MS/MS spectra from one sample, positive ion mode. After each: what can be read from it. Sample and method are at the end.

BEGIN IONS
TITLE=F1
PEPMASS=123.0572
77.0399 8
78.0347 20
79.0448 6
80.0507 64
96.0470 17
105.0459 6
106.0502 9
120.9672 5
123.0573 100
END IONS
Neutral losses: HCN to 96.0470, HNCO to 80.0507, CH3NO to 78.0347. Small ions: 80.0507 C5H6N+. Observed at 1.5 min.

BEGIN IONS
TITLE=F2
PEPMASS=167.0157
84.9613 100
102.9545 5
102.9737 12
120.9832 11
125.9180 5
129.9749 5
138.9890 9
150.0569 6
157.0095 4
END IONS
Likely inorganic or metal-containing ion. Observed at 1.5 min.

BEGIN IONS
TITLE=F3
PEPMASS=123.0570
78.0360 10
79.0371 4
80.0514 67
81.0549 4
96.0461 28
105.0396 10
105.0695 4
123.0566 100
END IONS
Neutral losses: HCN to 96.0461, HNCO to 80.0514, CH3NO to 78.0360. Small ions: 96.0461 C5H6NO+. Observed at 1.5 min.

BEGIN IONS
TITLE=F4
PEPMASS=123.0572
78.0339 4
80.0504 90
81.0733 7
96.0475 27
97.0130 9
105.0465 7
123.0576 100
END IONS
Neutral losses: HCN to 96.0475, HNCO to 80.0504. Small ions: 80.0504 C5H6N+. Observed at 1.5 min.

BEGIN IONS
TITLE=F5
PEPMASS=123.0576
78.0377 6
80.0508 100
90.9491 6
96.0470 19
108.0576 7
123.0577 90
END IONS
Neutral losses: HCN to 96.0470, HNCO to 80.0508. Small ions: 80.0508 C5H6N+. Observed at 1.5 min.

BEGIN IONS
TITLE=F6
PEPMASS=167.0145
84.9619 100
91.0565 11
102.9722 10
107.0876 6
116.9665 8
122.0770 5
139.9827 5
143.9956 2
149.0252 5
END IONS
Likely inorganic or metal-containing ion. Observed at 1.5 min.

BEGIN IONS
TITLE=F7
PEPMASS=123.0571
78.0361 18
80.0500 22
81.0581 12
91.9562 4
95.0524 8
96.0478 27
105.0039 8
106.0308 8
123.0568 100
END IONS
Neutral losses: NH3 to 106.0308, CH3NO to 78.0361. Small ions: 80.0500 C5H6N+. Observed at 1.5 min.

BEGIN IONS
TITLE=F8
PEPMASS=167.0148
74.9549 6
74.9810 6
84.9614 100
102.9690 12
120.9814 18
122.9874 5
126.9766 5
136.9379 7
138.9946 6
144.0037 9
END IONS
Likely inorganic or metal-containing ion. Observed at 1.5 min.

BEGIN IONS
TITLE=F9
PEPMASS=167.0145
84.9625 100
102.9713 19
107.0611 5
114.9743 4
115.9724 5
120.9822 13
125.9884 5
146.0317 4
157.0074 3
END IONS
Likely inorganic or metal-containing ion. Observed at 1.5 min.

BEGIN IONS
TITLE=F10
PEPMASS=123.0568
78.0351 3 C5H4N+ (loss of CH3NO)
80.0508 24 C5H6N+ (loss of HNCO)
81.0557 3
96.0462 13 C5H6NO+ (loss of HCN)
123.0564 100 C6H7N2O+ (precursor)
END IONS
[M+H]+ of C6H6N2O, probably Nicotinamide, NC(=O)c1cccnc1. Likely class: Pyridines and derivatives. This scan alone may not settle the call. Observed at 1.5 min.
Chance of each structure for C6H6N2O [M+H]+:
0.74 Nicotinamide, NC(=O)c1cccnc1
0.26 other

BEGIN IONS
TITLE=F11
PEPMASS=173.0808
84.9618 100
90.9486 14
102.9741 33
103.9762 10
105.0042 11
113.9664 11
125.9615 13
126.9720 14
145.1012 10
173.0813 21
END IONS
Likely inorganic or metal-containing ion. Observed at 1.6 min.

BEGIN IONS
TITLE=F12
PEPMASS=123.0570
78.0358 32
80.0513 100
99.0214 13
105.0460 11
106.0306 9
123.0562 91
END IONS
Neutral losses: H2O to 105.0460, HNCO to 80.0513, CH3NO to 78.0358. Small ions: 80.0513 C5H6N+. Observed at 1.6 min.

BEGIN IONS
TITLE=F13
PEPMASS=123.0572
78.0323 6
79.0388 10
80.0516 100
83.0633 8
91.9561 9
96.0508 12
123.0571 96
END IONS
Neutral losses: HNCO to 80.0516. Observed at 1.6 min.

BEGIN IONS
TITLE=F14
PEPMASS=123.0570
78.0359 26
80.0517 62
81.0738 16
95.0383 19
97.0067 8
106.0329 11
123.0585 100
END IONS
Neutral losses: HNCO to 80.0517, CH3NO to 78.0359. Observed at 1.6 min.

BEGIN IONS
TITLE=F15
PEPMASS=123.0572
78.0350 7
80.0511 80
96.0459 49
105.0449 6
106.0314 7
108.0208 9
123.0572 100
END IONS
Neutral losses: HCN to 96.0459, HNCO to 80.0511. Small ions: 96.0459 C5H6NO+, 80.0511 C5H6N+. Observed at 1.7 min.

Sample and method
Sample origin: Mus musculus
MS platform: maXis
Preparation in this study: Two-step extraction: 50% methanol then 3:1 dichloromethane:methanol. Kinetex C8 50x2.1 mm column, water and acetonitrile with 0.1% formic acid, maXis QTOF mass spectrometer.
Material: heart tissue
Health: uninfected control
Study: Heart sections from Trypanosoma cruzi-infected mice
Tags: Trypanosoma cruzi, Chagas disease, heart sections, cell culture, parasite, acute
